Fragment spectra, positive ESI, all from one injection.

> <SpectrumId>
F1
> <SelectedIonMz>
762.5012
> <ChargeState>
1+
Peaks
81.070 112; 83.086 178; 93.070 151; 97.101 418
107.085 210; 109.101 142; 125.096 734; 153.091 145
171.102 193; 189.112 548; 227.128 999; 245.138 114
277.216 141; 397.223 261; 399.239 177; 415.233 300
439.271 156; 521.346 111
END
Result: Ion C39H72NO13+, likely [M+NH4]+ of C39H68O13; structure open. Confidence 0.75. Elutes at 5.6 min.
Assigned peaks: 439.271 = C24H39O7+ | 415.233 = C21H35O8+ | 399.239 = C21H35O7+ | 397.223 = C21H33O7+ | 277.216 = C18H29O2+ | 245.138 = C12H21O5+ | 227.128 = C12H19O4+ | 189.112 = C9H17O4+ | 171.102 = C9H15O3+ | 153.091 = C9H13O2+ | 109.101 = C8H13+ | 107.085 = C8H11+ | 97.101 = C7H13+ | 93.070 = C7H9+ | 83.086 = C6H11+ | 81.070 = C6H9+

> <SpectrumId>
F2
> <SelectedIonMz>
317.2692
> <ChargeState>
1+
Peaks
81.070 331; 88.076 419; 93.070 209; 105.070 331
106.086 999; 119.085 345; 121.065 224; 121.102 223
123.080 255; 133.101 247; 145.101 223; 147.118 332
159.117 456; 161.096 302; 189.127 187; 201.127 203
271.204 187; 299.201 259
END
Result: Tentative composition C18H37O4+. This scan alone may not settle the call. Confidence 0.74. Elutes at 5.6 min.
Assigned peaks: 159.117 = C12H15+ | 147.118 = C11H15+ | 145.101 = C11H13+ | 133.101 = C10H13+ | 121.065 = C8H9O+ | 119.085 = C9H11+ | 105.070 = C8H9+ | 93.070 = C7H9+ | 81.070 = C6H9+

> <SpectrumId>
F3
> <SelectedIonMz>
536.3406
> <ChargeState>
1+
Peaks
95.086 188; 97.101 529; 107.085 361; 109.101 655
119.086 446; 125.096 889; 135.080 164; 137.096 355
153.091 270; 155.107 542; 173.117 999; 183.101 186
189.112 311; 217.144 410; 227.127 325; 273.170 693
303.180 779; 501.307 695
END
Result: By mass alone: 173.117 C9H17O3+, 155.107 C9H15O2+, 153.091 C9H13O2+, 137.096 C9H13O+, 119.086 C9H11+, 109.101 C8H13+, 107.085 C8H11+, 97.101 C7H13+, 95.086 C7H11+. Tentative formulas, best first: C26H50NO10+, score 0.23. Elutes at 5.6 min.

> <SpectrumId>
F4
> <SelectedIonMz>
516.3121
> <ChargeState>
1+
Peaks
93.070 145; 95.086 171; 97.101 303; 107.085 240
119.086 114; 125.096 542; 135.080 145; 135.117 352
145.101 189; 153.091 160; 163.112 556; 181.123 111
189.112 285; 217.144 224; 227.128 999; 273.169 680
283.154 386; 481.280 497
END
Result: By mass alone: 163.112 C11H15O+, 153.091 C9H13O2+, 145.101 C11H13+, 135.117 C10H15+, 119.086 C9H11+, 107.085 C8H11+, 97.101 C7H13+, 95.086 C7H11+, 93.070 C7H9+. Elutes at 5.6 min.

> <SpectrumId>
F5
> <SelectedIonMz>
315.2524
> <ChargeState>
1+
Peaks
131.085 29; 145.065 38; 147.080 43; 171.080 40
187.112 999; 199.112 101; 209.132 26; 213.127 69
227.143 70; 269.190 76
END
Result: Tentative composition C18H35O4+. Another ion of the same compound would help confirm this. Some main peaks are unassigned, so the spectrum may be mixed. Elutes at 5.6 min.

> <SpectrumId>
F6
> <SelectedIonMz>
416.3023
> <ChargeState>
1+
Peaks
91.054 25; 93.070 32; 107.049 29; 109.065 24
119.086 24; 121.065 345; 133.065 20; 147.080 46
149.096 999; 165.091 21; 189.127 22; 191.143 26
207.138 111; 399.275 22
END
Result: Tentative composition C22H42NO6+. Confidence 0.67. Elutes at 5.7 min.
Assigned peaks: 207.138 = C13H19O2+ | 149.096 = C10H13O+ | 147.080 = C10H11O+ | 121.065 = C8H9O+

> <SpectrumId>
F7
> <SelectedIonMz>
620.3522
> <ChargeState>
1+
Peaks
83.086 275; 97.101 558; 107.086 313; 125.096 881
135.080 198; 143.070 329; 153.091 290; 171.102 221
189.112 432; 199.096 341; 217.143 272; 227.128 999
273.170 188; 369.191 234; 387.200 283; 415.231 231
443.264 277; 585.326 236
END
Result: By mass alone: 171.102 C9H15O3+, 143.070 C7H11O3+, 107.086 C8H11+, 97.101 C7H13+, 83.086 C6H11+. Elutes at 5.7 min.

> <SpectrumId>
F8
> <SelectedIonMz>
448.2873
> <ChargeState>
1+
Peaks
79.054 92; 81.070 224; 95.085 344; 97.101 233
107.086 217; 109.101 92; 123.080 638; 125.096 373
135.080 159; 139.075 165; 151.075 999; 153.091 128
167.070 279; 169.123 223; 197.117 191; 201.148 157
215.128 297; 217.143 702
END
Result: By mass alone: 169.123 C10H17O2+, 153.091 C9H13O2+, 109.101 C8H13+, 107.086 C8H11+, 97.101 C7H13+, 95.085 C7H11+, 81.070 C6H9+, 79.054 C6H7+. Elutes at 5.8 min.

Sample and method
Source given for the study: Homo sapiens
MS platform: Q Exactive
Preparation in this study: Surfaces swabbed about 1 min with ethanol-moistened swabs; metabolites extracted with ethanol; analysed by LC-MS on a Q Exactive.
Extract: ethanol
Setting: house
Material: surface swab
Study: Homechem LCMS data
Repository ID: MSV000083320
